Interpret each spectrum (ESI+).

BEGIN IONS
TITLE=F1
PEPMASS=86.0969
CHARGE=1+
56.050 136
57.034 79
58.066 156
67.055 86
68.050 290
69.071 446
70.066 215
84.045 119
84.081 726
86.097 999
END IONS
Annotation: Likely formula C5H11N ([M+H]+, ion C5H12N+). Elutes at 937 s. Collision energy 30.

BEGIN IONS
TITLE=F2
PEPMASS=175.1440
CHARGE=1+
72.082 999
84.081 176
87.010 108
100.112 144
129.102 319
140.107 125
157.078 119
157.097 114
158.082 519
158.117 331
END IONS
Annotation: Likely formula C8H18N2O2 ([M+H]+, ion C8H19N2O2+). Elutes at 938 s. Collision energy 30.
Peak formulas, by exact mass: 72.082: C4H10N+ loss of C4H9NO2; 84.081: C5H10N+ loss of C3H9NO2; 100.112: C6H14N+ loss of C2H5NO2; 129.102: C6H13N2O+ loss of C2H6O; 140.107: C8H14NO+ loss of H2O + NH3; 158.117: C8H16NO2+ loss of NH3

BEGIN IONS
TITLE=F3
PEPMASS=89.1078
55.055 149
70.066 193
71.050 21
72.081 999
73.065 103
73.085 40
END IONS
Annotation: Likely formula C4H12N2 ([M+H]+, ion C4H13N2+). Elutes at 938 s. Collision energy 30.
Ranked candidates for C4H12N2 [M+H]+: Putrescine, NCCCCN 0.24; something else 0.76
Peak formulas, by exact mass: 72.081: C4H10N+ loss of NH3

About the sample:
Species: Mus musculus gut microbiota
MS platform: Thermo Q Exactive Orbitrap
Sample metadata: treatment: 13C-inulin; time: 24 h; material: culture medium of fecal microbiota; method: HILIC positive mode; dose: 4 g/L; matrix: Media
Project: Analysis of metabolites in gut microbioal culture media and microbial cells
